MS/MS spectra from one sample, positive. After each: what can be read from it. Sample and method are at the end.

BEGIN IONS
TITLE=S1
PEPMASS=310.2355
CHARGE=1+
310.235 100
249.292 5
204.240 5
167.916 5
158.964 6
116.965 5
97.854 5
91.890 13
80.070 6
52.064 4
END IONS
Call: Composition C16H33NNaO3+; not identified further. This ion alone may not settle the call. tR 4.8 min.

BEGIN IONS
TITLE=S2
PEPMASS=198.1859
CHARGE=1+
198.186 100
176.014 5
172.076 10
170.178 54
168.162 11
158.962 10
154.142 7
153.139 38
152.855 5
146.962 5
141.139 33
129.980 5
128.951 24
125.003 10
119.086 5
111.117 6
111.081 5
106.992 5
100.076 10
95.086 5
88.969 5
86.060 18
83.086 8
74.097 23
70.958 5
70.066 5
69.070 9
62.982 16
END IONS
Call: Composition C12H24NO+; not identified further. This scan alone may not settle the call. Some main peaks are unassigned, so the spectrum may be mixed. tR 4.8 min.

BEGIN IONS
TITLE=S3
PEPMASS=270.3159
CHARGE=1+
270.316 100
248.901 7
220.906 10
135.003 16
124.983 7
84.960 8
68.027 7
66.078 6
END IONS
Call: Ion formula probably C18H40N+. tR 4.9 min.

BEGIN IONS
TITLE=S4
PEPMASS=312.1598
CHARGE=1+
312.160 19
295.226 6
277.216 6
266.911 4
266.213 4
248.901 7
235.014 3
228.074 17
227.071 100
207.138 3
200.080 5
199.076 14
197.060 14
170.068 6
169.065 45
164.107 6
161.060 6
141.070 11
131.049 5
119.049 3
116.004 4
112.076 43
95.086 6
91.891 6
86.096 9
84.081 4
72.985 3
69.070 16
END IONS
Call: [M+H]+ of C19H21NO3, probably Piperettine, O=C(C=CC=CC=Cc1ccc2c(c1)OCO2)N1CCCCC1. Likely class: Benzodioxoles. Estimated probability 0.71. tR 5.0 min.
Possible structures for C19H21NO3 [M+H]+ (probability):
Piperettine, O=C(C=CC=CC=Cc1ccc2c(c1)OCO2)N1CCCCC1: 71%
something else: 29%
Annotated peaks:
m/z 69.070 C5H9+
m/z 84.081 C5H10N+ tetrahydropyridinium (piperidine type)
m/z 86.096 C5H12N+ (piece *N1CCCCC1)
m/z 95.086 C7H11+
m/z 112.076 C6H10NO+ (piece *C(=O)N1CCCCC1)
m/z 131.049 C9H7O+
m/z 141.070 C11H9+
m/z 161.060 C10H9O2+
m/z 164.107 C10H14NO+ (piece *C=CC=CC(=O)N1CCCCC1)
m/z 169.065 C12H9O+
m/z 197.060 C13H9O2+
m/z 199.076 C13H11O2+ (piece *C=CC=CC=Cc1ccc2c(c1)OCO2)
m/z 227.071 C14H11O3+ (piece *C(=O)C=CC=CC=Cc1ccc2c(c1)OCO2)
m/z 312.160 precursor

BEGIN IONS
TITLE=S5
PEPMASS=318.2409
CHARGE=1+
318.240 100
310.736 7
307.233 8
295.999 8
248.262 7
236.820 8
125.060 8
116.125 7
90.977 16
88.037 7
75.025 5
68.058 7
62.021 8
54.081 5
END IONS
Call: Composition C18H33NNaO2+; not identified further. This ion alone may not settle the call. tR 5.2 min.

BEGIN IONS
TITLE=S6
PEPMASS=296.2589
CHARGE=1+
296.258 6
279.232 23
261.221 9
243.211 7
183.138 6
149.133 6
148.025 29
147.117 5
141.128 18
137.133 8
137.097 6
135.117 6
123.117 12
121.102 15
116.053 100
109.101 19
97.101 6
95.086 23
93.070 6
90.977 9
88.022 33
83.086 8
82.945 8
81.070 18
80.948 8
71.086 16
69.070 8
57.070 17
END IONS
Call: Ion formula probably C18H34NO2+. Estimated probability 0.78. tR 5.3 min.
Annotated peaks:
m/z 57.070 C4H9+
m/z 69.070 C5H9+
m/z 71.086 C5H11+
m/z 81.070 C6H9+
m/z 83.086 C6H11+
m/z 93.070 C7H9+
m/z 95.086 C7H11+
m/z 97.101 C7H13+
m/z 109.101 C8H13+
m/z 121.102 C9H13+
m/z 123.117 C9H15+
m/z 135.117 C10H15+
m/z 137.097 C9H13O+
m/z 137.133 C10H17+
m/z 141.128 C9H17O+
m/z 147.117 C11H15+
m/z 149.133 C11H17+
m/z 183.138 C11H19O2+
m/z 243.211 C18H27+ (2 H2O + NH3 lost)
m/z 261.221 C18H29O+ (H2O + NH3 lost)
m/z 279.232 C18H31O2+ (NH3 lost)
m/z 296.258 precursor

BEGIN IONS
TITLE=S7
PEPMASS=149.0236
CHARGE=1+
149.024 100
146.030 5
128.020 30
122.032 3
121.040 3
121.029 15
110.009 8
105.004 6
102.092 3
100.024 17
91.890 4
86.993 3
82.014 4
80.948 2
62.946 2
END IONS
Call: Composition C8H5O3+; not identified further. tR 5.7 min.

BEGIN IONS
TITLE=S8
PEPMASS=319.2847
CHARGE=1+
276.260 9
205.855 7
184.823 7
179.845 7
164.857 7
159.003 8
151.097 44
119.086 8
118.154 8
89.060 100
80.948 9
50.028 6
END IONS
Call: [M+H]+ of C18H38O4; probably Triethylene Glycol Monododecyl Ether, CCCCCCCCCCCCOCCOCCOCCO or a near isomer. Likely class: Organooxygen compounds. Estimated probability 0.74. tR 6.0 min.
Possible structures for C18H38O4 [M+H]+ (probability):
Triethylene Glycol Monododecyl Ether, CCCCCCCCCCCCOCCOCCOCCO: 74%
something else: 26%
Annotated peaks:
m/z 119.086 C9H11+
m/z 151.097 C6H15O4+

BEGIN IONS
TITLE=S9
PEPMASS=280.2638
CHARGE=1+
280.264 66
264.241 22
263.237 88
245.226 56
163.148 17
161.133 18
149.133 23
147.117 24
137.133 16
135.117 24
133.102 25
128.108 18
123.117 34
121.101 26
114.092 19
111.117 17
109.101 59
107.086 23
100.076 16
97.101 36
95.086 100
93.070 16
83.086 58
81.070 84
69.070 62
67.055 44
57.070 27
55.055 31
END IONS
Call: A weak lead: FA 18:2 amide, C18H33NO, [M+H]+. Estimated probability 0.57. tR 6.2 min.
Annotated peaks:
m/z 55.055 C4H7+
m/z 57.070 C4H9+
m/z 67.055 C5H7+
m/z 69.070 C5H9+
m/z 81.070 C6H9+
m/z 83.086 C6H11+
m/z 93.070 C7H9+
m/z 95.086 C7H11+
m/z 97.101 C7H13+
m/z 100.076 C5H10NO+
m/z 107.086 C8H11+
m/z 109.101 C8H13+
m/z 111.117 C8H15+
m/z 114.092 C6H12NO+
m/z 121.101 C9H13+
m/z 123.117 C9H15+
m/z 128.108 C7H14NO+
m/z 133.102 C10H13+
m/z 135.117 C10H15+
m/z 137.133 C10H17+
m/z 147.117 C11H15+
m/z 149.133 C11H17+
m/z 163.148 C12H19+
m/z 245.226 C18H29+ (H2O + NH3 lost)
m/z 263.237 C18H31O+ (NH3 lost)
m/z 280.264 precursor

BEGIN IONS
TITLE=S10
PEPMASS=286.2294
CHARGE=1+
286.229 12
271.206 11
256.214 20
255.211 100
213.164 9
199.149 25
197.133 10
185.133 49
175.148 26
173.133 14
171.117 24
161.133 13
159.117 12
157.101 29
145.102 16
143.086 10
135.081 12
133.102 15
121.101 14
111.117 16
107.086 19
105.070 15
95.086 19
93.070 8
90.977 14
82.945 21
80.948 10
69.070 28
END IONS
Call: Small ions: 173.133 C13H17+, 171.117 C13H15+, 161.133 C12H17+, 159.117 C12H15+, 157.101 C12H13+, 145.102 C11H13+, 143.086 C11H11+, 133.102 C10H13+, 121.101 C9H13+, 111.117 C8H15+, 107.086 C8H11+, 105.070 C8H9+, 95.086 C7H11+, 93.070 C7H9+, 69.070 C5H9+. tR 6.6 min.

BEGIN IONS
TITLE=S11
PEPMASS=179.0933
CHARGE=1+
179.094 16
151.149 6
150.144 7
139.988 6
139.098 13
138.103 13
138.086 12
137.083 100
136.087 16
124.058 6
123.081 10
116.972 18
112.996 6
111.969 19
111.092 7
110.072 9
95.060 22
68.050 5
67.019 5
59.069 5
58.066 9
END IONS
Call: Ion formula probably C8H11N4O+. Estimated probability 0.74. tR 6.9 min.
Annotated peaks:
m/z 58.066 C3H8N+
m/z 67.019 C4H3O+
m/z 68.050 C4H6N+
m/z 95.060 C5H7N2+ (C3H4N2O lost)
m/z 110.072 C5H8N3+ (C3H3NO lost)
m/z 111.092 C6H11N2+ (C2N2O lost)
m/z 136.087 C7H10N3+ (HNCO lost)
m/z 137.083 C6H9N4+ (C2H2O lost)
m/z 179.094 precursor

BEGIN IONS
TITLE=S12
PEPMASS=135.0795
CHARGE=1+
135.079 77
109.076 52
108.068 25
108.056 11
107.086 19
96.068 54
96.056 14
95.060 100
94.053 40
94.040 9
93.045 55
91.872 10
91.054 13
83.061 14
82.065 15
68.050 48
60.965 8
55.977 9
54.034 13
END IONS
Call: Mass differences fit HCN to 108.068, CO to 107.086. Small ions: 108.056 C5H6N3+, 107.086 C8H11+, 96.056 C4H6N3+, 95.060 C5H7N2+, 94.040 C4H4N3+, 93.045 C5H5N2+, 91.054 C7H7+, 68.050 C4H6N+. tR 7.0 min.

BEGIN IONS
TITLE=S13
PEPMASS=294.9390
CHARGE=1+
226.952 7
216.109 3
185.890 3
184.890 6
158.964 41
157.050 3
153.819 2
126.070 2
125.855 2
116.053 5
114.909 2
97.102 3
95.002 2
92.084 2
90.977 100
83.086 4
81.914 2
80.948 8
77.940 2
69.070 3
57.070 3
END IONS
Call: Likely inorganic or metal-containing ion. Estimated probability 0.80. tR 7.0 min.

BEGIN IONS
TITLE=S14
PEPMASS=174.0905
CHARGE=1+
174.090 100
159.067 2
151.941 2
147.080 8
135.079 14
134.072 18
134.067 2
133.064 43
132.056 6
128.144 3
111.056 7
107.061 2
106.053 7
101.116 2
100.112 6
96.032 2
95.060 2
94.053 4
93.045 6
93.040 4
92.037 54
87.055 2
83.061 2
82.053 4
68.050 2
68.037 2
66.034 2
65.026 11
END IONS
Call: Mass differences fit HCN to 147.080. Small ions: 134.072 C7H8N3+, 132.056 C7H6N3+, 100.112 C6H14N+. tR 7.2 min.

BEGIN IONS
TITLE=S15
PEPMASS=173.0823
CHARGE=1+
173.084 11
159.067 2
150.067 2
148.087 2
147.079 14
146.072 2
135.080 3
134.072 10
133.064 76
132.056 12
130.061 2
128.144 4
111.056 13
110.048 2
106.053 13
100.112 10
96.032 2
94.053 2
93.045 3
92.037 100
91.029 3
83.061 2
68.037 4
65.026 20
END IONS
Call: Ion formula probably C9H9N4+. May be an in-source fragment. Estimated probability 0.88. tR 7.4 min.
Annotated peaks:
m/z 65.026 C4H3N+•
m/z 92.037 C5H4N2+•
m/z 106.053 C6H6N2+•
m/z 132.056 C7H6N3+ (C2H3N lost)
m/z 133.064 C7H7N3+•
m/z 134.072 C7H8N3+ (C2HN lost)
m/z 147.079 C8H9N3+•
m/z 173.084 precursor

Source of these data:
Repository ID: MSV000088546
